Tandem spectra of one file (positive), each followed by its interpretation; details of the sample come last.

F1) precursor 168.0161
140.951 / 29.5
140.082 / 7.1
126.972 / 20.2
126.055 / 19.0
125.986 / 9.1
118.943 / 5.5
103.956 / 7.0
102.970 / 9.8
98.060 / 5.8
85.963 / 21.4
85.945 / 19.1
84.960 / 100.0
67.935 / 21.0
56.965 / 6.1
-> Likely inorganic or metal-containing ion. Retention time: 361 s.

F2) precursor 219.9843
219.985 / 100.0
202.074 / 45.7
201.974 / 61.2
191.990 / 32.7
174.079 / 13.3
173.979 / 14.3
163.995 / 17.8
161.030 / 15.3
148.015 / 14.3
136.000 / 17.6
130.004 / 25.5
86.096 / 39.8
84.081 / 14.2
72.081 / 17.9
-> Neutral losses: H2O to 201.974, CO to 191.990, CH2O2 to 173.979. Retention time: 24 s.

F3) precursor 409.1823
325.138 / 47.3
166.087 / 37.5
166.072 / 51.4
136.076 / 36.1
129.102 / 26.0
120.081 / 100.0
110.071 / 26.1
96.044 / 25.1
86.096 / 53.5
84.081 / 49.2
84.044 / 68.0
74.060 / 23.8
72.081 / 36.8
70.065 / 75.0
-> Small ions: 166.087 C9H12NO2+, 166.072 C6H8N5O+, 136.076 C8H10NO+, 129.102 C6H13N2O+, 120.081 C8H10N+, 110.071 C5H8N3+, 96.044 C5H6NO+, 86.096 C5H12N+, 84.081 C5H10N+, 84.044 C4H6NO+, 74.060 C3H8NO+, 72.081 C4H10N+, 70.065 C4H8N+. Candidate ion formulas, none certain: C16H29N2O10+, score 0.11; C17H33N2O5S2+, score 0.09. Retention time: 87 s.

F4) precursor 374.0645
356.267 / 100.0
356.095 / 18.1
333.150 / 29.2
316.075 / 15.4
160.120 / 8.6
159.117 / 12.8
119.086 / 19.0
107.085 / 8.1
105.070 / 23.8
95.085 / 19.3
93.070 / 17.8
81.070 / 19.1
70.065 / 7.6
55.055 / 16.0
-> Small ions: 159.117 C12H15+, 119.086 C9H11+, 107.085 C8H11+, 105.070 C8H9+, 95.085 C7H11+, 93.070 C7H9+, 81.070 C6H9+, 70.065 C4H8N+, 55.055 C4H7+. Retention time: 356 s.

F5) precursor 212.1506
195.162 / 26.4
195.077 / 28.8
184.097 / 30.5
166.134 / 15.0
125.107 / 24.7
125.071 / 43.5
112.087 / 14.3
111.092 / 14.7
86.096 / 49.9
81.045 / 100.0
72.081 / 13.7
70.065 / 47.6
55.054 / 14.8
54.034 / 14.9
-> Small ions: 166.134 C9H16N3+, 125.107 C7H13N2+, 125.071 C6H9N2O+, 112.087 C5H10N3+, 111.092 C6H11N2+, 81.045 C4H5N2+. Candidate ion formulas, none certain: C9H18N5O+, score 0.49. Retention time: 303 s.

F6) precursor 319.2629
319.263 / 100.0 <precursor>
287.237 / 31.8 <C20H31O+ loss of CH4O>
147.117 / 14.9 <C11H15+ loss of C10H20O2>
121.101 / 35.9 <C9H13+ loss of C12H22O2>
119.086 / 32.6 <C9H11+>
107.086 / 24.7 <C8H11+>
105.070 / 24.7 <C8H9+>
95.085 / 42.0 <C7H11+>
93.070 / 45.2 <C7H9+>
91.054 / 33.7 <C7H7+>
81.070 / 54.2 <C6H9+>
79.054 / 37.3 <C6H7+>
67.054 / 31.3 <C5H7+>
57.070 / 13.9 <C4H9+>
-> A weak lead: FA 20:3;O methyl ester, C21H36O3, [M+H-H2O]+. Retention time: 450 s.

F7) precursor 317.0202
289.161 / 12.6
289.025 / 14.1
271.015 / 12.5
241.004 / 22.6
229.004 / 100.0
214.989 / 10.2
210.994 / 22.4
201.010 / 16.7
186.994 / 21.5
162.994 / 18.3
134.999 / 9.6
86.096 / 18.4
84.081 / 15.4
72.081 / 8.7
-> Likely metal adduct ion. Retention time: 21 s.

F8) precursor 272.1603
226.119 / 5.1 <C10H16N3O3+ loss of C2H6O>
175.119 / 14.8
173.092 / 16.1 <C7H13N2O3+ loss of C5H9NO>
155.082 / 8.9 <C7H11N2O2+ loss of C5H11NO2>
127.087 / 12.5 <C6H11N2O+ loss of C6H11NO3>
116.071 / 9.1 <C5H10NO2+ loss of C7H12N2O2>
110.060 / 40.4 <C6H8NO+ loss of C6H14N2O3>
86.096 / 11.7 <C5H12N+ loss of C7H10N2O4>
85.028 / 8.2 <C4H5O2+ loss of C8H17N3O2>
84.081 / 12.7 <C5H10N+ loss of C7H12N2O4>
84.044 / 4.4 <C4H6NO+ loss of C8H16N2O3>
72.081 / 18.3 <C4H10N+>
70.065 / 100.0 <C4H8N+>
60.056 / 5.1
-> Likely formula C12H21N3O4 ([M+H]+, ion C12H22N3O4+). Class: Carboxylic acids and derivatives. Retention time: 33 s.
Possible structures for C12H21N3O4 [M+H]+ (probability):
  Val-Pro-Gly, CC(C)C(N)C(=O)N1CCCC1C(=O)NCC(=O)O 0.15
  Vazabitide A, CC(C)C(N)C(=O)NC(C(=O)O)C1CC(O)C2CN21 0.14
  Pro-Gly-Val, CC(C)C(NC(=O)CNC(=O)C1CCCN1)C(=O)O 0.06
  Gly-Val-Pro, CC(C)C(NC(=O)CN)C(=O)N1CCCC1C(=O)O 0.05
  not listed 0.60

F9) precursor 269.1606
269.161 / 25.6 <precursor>
251.150 / 9.6 <C12H19N4O2+ loss of H2O>
177.007 / 31.9
156.077 / 30.2 <C6H10N3O2+ loss of C6H11NO>
149.012 / 18.2
137.046 / 44.3 <C5H5N4O+ loss of C7H16O2>
136.062 / 5.3
131.002 / 20.1
110.071 / 100.0 <C5H8N3+ loss of C7H13NO3>
93.045 / 5.9 <C5H5N2+ loss of C7H16N2O3>
86.096 / 6.7 <C5H12N+ loss of C7H9N3O3>
84.081 / 8.9 <C5H10N+ loss of C7H11N3O3>
83.060 / 6.9 <C4H7N2+ loss of C8H14N2O3>
56.965 / 7.2
-> [M+H]+ of C12H20N4O3; a weak lead is Histidinyl-Isoleucine, CCC(C)C(NC(=O)C(N)Cc1c[nH]cn1)C(=O)O or something close to it. Class: Carboxylic acids and derivatives. Retention time: 21 s.
Possible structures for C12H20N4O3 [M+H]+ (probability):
  Histidinyl-Isoleucine, CCC(C)C(NC(=O)C(N)Cc1c[nH]cn1)C(=O)O 0.07
  Histidinyl-Leucine, CC(C)CC(NC(=O)C(N)Cc1c[nH]cn1)C(=O)O 0.07
  not listed 0.86

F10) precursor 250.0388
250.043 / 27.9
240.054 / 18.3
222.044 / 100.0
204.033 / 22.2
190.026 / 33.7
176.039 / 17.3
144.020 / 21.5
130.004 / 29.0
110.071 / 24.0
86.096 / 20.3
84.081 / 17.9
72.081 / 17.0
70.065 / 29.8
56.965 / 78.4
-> Neutral losses: CO to 222.044, CH2O2 to 204.033, C2H2O3 to 176.039. Small ions: 84.081 C5H10N+, 72.081 C4H10N+, 70.065 C4H8N+. Retention time: 37 s.

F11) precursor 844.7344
599.499 / 27.2
573.487 / 46.4 <C37H65O4+>
549.490 / 20.8 <C35H65O4+>
547.472 / 65.1 <C35H63O4+>
109.101 / 20.0 <C8H13+>
95.086 / 50.2 <C7H11+>
93.070 / 24.7 <C7H9+>
87.044 / 19.4 <C4H7O2+>
83.085 / 18.0 <C6H11+>
81.070 / 67.6 <C6H9+>
79.054 / 26.8 <C6H7+>
69.070 / 27.2 <C5H9+>
67.054 / 70.8 <C5H7+>
59.049 / 100.0 <C3H7O+>
-> Ion formula probably C53H98NO6+. Retention time: 309 s.

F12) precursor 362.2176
362.218 / 100.0 <precursor>
185.165 / 14.6
165.091 / 20.7 <C10H13O2+ loss of C7H19NO5>
137.096 / 20.0 <C9H13O+>
120.081 / 23.9 <C8H10N+>
110.071 / 12.8
95.086 / 46.8 <C7H11+>
86.096 / 67.6 <C5H12N+>
85.028 / 64.9 <C4H5O2+>
84.081 / 15.8 <C5H10N+>
74.060 / 12.2 <C3H8NO+>
72.081 / 39.2 <C4H10N+>
70.065 / 44.5 <C4H8N+>
60.081 / 12.6 <C3H10N+>
-> Likely the lipid CAR 10:1;O3 (C17H31NO7, [M+H]+). Retention time: 145 s.

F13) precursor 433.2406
433.242 / 100.0 <precursor>
415.321 / 21.1
397.311 / 17.8
361.220 / 67.9 <C14H29N6O5+ loss of C3H4O2>
159.117 / 13.0 <C12H15+>
145.101 / 13.6 <C11H13+>
119.086 / 14.7 <C9H11+>
107.086 / 20.4 <C8H11+>
105.070 / 17.1 <C8H9+>
95.086 / 19.4 <C7H11+>
93.070 / 17.3 <C7H9+>
81.070 / 21.4 <C6H9+>
69.070 / 13.5 <C5H9+>
67.054 / 13.6 <C5H7+>
-> Ion formula probably C17H33N6O7+. Another ion of the same compound would help confirm this. Retention time: 159 s.

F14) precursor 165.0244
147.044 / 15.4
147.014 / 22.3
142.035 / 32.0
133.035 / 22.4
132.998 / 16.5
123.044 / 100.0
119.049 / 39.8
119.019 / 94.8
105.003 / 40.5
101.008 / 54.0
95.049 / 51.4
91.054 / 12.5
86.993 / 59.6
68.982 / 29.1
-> Neutral losses: H2O to 147.014, CH2O2 to 119.019, C2H4O2 to 105.003, CH2O2 + H2O to 101.008. Small ions: 91.054 C7H7+. Retention time: 21 s.

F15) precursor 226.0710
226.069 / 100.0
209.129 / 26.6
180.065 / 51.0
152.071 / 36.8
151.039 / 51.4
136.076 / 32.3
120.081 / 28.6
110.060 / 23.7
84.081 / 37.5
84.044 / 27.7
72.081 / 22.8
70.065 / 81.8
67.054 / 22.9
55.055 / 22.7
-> Neutral losses: CH2O2 to 180.065, C2H2O3 to 152.071, C2H5NO2 to 151.039. Small ions: 152.071 C8H10NO2+, 136.076 C8H10NO+, 120.081 C8H10N+, 110.060 C6H8NO+, 84.081 C5H10N+, 84.044 C4H6NO+, 72.081 C4H10N+, 70.065 C4H8N+, 67.054 C5H7+, 55.055 C4H7+. Retention time: 101 s.

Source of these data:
Species: Mus musculus
Mass spectrometer: Q Exactive
Material: colon contents
Time: 12 days post infection
Method: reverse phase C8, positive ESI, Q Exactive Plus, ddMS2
Treatment: Trypanosoma cruzi infection
Study: Mice GIMap Large-Intestine Positive
